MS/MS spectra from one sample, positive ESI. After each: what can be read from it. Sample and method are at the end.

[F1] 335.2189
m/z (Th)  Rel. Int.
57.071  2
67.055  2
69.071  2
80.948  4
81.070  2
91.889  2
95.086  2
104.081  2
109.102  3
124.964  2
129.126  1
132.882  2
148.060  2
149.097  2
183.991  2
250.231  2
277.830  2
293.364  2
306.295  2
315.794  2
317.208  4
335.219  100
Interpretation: Ion formula C18H32NaO4+; adduct and structure open. This ion alone may not settle the call. Retention time: 4.3 min.

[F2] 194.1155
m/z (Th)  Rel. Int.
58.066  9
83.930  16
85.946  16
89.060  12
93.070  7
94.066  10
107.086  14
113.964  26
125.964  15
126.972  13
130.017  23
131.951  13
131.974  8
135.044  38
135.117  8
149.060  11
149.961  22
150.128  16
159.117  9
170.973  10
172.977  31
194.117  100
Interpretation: Likely inorganic or metal-containing ion. A better scan would help confirm this. Estimated probability 0.78. Retention time: 4.4 min.

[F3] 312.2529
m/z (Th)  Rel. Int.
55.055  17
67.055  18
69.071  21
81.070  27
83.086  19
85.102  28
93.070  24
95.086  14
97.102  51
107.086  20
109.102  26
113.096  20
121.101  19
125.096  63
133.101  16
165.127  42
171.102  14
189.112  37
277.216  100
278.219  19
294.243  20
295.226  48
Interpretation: [M+NH4]+ of C18H30O3; best candidate, uncertain: 8-(5-hexylfuran-2-yl)octanoic acid, CCCCCCc1ccc(CCCCCCCC(=O)O)o1. A better scan would help confirm this. Estimated probability 0.61. Retention time: 4.4 min.
Candidates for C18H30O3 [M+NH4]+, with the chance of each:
- 0.61 8-(5-hexylfuran-2-yl)octanoic acid, CCCCCCc1ccc(CCCCCCCC(=O)O)o1
- 0.39 none of these
Annotated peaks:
- 295.226 = C18H31O3+ (loss of NH3)
- 294.243 = C18H32NO2+ (loss of H2O)
- 277.216 = C18H29O2+ (loss of H2O + NH3)
- 171.102 = C9H15O3+
- 165.127 = C11H17O+
- 133.101 = C10H13+
- 125.096 = C8H13O+
- 121.101 = C9H13+
- 113.096 = C7H13O+
- 109.102 = C8H13+
- 107.086 = C8H11+
- 97.102 = C7H13+
- 95.086 = C7H11+
- 93.070 = C7H9+
- 85.102 = C6H13+
- 83.086 = C6H11+
- 81.070 = C6H9+
- 69.071 = C5H9+
- 67.055 = C5H7+
- 55.055 = C4H7+

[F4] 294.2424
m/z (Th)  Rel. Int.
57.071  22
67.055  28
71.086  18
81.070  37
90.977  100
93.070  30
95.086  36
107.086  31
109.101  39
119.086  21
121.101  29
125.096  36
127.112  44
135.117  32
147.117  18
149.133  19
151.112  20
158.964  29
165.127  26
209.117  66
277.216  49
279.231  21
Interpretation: Tentative composition C18H32NO2+. Estimated probability 0.85. Retention time: 4.4 min.
Annotated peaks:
- 277.216 = C18H29O2+ (loss of NH3)
- 165.127 = C11H17O+
- 151.112 = C10H15O+
- 149.133 = C11H17+
- 147.117 = C11H15+
- 135.117 = C10H15+
- 127.112 = C8H15O+
- 125.096 = C8H13O+
- 121.101 = C9H13+
- 119.086 = C9H11+
- 109.101 = C8H13+
- 107.086 = C8H11+
- 95.086 = C7H11+
- 93.070 = C7H9+
- 81.070 = C6H9+
- 71.086 = C5H11+
- 67.055 = C5H7+
- 57.071 = C4H9+

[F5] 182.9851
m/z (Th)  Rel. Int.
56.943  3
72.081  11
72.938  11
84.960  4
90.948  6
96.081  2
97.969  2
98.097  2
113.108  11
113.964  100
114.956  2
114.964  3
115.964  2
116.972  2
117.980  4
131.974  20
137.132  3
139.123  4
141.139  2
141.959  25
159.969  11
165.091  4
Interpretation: Likely inorganic or metal-containing ion. Estimated probability 0.80. Retention time: 4.4 min.

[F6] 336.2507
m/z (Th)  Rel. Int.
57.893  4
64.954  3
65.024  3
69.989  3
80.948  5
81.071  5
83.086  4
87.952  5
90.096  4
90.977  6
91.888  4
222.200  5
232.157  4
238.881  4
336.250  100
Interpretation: Tentative composition C18H35NNaO3+. Retention time: 4.4 min.

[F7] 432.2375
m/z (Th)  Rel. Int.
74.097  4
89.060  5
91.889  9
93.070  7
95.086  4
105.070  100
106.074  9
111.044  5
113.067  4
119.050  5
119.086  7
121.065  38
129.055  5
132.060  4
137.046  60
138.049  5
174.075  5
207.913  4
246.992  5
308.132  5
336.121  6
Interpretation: Ion C24H34NO6+, likely [M+NH4]+ of C24H30O6; structure open. A better scan would help confirm this. Estimated probability 0.92. Retention time: 4.4 min.
Annotated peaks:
- 129.055 = C6H9O3+
- 121.065 = C8H9O+
- 119.086 = C9H11+
- 119.050 = C8H7O+
- 111.044 = C6H7O2+
- 105.070 = C8H9+
- 95.086 = C7H11+
- 93.070 = C7H9+

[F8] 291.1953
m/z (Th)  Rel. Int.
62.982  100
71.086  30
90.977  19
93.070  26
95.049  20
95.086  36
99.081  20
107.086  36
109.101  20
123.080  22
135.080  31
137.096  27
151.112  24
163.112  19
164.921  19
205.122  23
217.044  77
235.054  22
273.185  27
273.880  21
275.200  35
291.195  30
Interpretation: Ion C18H27O3+, likely [M+H]+ of C18H26O3; structure open. Estimated probability 0.84. Retention time: 4.4 min.
Annotated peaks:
- 291.195 = C18H27O3+ (precursor)
- 273.185 = C18H25O2+ (loss of H2O)
- 205.122 = C13H17O2+ (loss of C5H10O)
- 163.112 = C11H15O+
- 151.112 = C10H15O+
- 137.096 = C9H13O+
- 135.080 = C9H11O+
- 123.080 = C8H11O+
- 109.101 = C8H13+
- 107.086 = C8H11+
- 99.081 = C6H11O+
- 95.086 = C7H11+
- 95.049 = C6H7O+
- 93.070 = C7H9+
- 71.086 = C5H11+

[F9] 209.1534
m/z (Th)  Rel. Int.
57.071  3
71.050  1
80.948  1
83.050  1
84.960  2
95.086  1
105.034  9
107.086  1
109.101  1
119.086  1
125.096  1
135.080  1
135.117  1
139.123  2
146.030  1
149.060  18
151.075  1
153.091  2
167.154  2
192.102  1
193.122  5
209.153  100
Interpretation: Tentative composition C13H21O2+. Retention time: 4.5 min.

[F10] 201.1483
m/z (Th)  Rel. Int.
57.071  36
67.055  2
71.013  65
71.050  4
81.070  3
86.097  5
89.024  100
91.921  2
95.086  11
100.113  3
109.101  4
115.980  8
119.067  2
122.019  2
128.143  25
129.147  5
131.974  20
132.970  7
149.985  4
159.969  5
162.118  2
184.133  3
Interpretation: Ion C11H21O3+, likely [M+H]+ of C11H20O3; structure open. Estimated probability 0.75. Retention time: 4.5 min.
Candidates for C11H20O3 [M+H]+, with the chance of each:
- 0.16 octyl 3-oxopropanoate, CCCCCCCCOC(=O)CC=O
- 0.84 none of these
Annotated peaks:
- 95.086 = C7H11+
- 89.024 = C3H5O3+
- 71.013 = C3H3O2+
- 57.071 = C4H9+

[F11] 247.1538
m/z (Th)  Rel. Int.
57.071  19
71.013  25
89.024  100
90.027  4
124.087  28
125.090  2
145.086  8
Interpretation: [M+H]+ of C12H22O5; best candidate, uncertain: dibutyl (s)-malate, CCCCOC(=O)CC(O)C(=O)OCCCC. Estimated probability 0.67. Retention time: 4.5 min.
Candidates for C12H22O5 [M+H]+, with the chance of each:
- 0.67 dibutyl (s)-malate, CCCCOC(=O)CC(O)C(=O)OCCCC
- 0.33 none of these
Annotated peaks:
- 145.086 = C7H13O3+
- 89.024 = C3H5O3+
- 71.013 = C3H3O2+
- 57.071 = C4H9+

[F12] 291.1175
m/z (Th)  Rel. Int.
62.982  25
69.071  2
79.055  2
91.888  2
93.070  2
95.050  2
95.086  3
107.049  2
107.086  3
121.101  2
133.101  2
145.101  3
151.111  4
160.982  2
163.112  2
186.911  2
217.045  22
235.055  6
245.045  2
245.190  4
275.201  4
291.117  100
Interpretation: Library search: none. No formula scored well. Mass differences fit C4H8 to 235.055. Small ions: 163.112 C11H15O+, 145.101 C11H13+, 133.101 C10H13+, 121.101 C9H13+, 107.086 C8H11+, 107.049 C7H7O+, 95.086 C7H11+, 95.050 C6H7O+, 93.070 C7H9+, 79.055 C6H7+. Retention time: 4.5 min.

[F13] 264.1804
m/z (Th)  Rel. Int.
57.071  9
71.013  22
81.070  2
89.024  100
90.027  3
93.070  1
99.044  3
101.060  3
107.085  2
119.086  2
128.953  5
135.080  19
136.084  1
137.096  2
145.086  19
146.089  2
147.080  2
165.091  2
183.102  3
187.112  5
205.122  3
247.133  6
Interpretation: [M+NH4]+ of C12H22O5, probably dibutyl (s)-malate, CCCCOC(=O)CC(O)C(=O)OCCCC. Estimated probability 0.71. Retention time: 4.5 min.
Candidates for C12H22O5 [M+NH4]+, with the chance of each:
- 0.71 dibutyl (s)-malate, CCCCOC(=O)CC(O)C(=O)OCCCC
- 0.29 none of these
Annotated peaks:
- 145.086 = C7H13O3+
- 135.080 = C9H11O+
- 89.024 = C3H5O3+
- 71.013 = C3H3O2+
- 57.071 = C4H9+ from *CCCC

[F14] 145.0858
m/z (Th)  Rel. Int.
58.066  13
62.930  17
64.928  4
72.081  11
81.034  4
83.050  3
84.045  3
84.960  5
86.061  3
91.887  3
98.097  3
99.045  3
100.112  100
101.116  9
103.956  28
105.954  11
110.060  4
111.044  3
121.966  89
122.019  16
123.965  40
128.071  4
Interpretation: Tentative composition C7H13O3+. The call may need more than this one scan. Much of the strong signal is not assigned to this ion. Retention time: 4.5 min.

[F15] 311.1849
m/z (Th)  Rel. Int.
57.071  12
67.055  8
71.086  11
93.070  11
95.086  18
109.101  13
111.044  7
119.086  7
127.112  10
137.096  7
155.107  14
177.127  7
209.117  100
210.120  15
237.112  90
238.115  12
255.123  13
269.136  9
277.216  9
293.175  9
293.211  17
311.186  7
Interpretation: Ion C17H27O5+, likely [M+H]+ of C17H26O5; structure open. Estimated probability 0.88. Retention time: 4.5 min.
Annotated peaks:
- 311.186 = C17H27O5+ (precursor)
- 293.175 = C17H25O4+ (loss of H2O)
- 255.123 = C13H19O5+ (loss of C4H8)
- 237.112 = C13H17O4+ (loss of C4H10O)
- 209.117 = C12H17O3+
- 177.127 = C12H17O+
- 155.107 = C9H15O2+
- 137.096 = C9H13O+
- 127.112 = C8H15O+
- 119.086 = C9H11+
- 111.044 = C6H7O2+
- 109.101 = C8H13+
- 95.086 = C7H11+
- 93.070 = C7H9+
- 71.086 = C5H11+
- 67.055 = C5H7+
- 57.071 = C4H9+

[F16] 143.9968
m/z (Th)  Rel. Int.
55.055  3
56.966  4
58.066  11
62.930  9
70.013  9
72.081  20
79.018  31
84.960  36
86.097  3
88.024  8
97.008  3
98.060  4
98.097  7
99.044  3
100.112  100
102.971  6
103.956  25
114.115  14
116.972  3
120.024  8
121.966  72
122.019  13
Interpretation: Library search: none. No formula scored well. Small ions: 79.018 C5H3O+. Retention time: 4.5 min.

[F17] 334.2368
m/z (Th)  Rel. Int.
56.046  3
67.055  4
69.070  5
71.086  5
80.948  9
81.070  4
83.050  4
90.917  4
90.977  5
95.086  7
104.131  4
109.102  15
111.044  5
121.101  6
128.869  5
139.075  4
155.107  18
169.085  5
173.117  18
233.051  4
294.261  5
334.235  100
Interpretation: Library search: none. Candidate ion formulas, none certain: C20H32NO3+, score 0.48. Small ions: 173.117 C9H17O3+, 155.107 C9H15O2+, 121.101 C9H13+, 111.044 C6H7O2+, 109.102 C8H13+, 95.086 C7H11+, 83.050 C5H7O+, 81.070 C6H9+, 69.070 C5H9+. Retention time: 4.6 min.

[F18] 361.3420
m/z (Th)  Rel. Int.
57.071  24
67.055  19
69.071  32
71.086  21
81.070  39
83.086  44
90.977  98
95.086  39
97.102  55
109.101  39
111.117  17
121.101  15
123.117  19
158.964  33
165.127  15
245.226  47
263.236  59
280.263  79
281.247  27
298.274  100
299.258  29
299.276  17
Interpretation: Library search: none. No formula scored well. Small ions: 123.117 C9H15+, 121.101 C9H13+, 111.117 C8H15+, 109.101 C8H13+, 97.102 C7H13+, 95.086 C7H11+, 83.086 C6H11+, 81.070 C6H9+, 67.055 C5H7+. Retention time: 4.6 min.

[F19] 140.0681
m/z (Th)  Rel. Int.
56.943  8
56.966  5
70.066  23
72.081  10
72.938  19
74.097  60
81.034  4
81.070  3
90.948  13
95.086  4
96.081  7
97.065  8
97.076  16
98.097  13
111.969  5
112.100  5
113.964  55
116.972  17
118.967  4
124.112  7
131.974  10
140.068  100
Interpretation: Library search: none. No formula scored well. Retention time: 4.6 min.

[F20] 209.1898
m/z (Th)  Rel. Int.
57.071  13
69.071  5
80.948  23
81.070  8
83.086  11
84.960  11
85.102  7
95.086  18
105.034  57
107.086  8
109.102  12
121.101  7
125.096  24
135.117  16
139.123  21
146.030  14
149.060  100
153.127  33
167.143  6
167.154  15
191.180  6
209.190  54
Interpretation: Ion formula C14H25O+; adduct and structure open. Retention time: 4.6 min.

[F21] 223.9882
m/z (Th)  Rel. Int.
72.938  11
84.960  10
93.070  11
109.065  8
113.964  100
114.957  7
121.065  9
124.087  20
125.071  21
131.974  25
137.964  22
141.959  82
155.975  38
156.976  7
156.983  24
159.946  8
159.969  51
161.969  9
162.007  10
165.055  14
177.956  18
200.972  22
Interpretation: Likely inorganic or metal-containing ion. Estimated probability 0.80. Retention time: 4.6 min.

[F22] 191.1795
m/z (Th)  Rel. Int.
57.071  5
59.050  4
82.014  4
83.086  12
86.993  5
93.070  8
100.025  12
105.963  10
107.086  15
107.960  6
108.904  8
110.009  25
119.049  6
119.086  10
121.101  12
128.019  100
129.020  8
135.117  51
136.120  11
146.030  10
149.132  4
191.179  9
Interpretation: Tentative composition C14H23+. Much of the strong signal is not assigned to this ion. Retention time: 4.6 min.

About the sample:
Organism: Homo sapiens
Acquired on: Q Exactive
Study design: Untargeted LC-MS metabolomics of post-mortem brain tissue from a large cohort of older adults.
Run details: material: brain tissue
Project: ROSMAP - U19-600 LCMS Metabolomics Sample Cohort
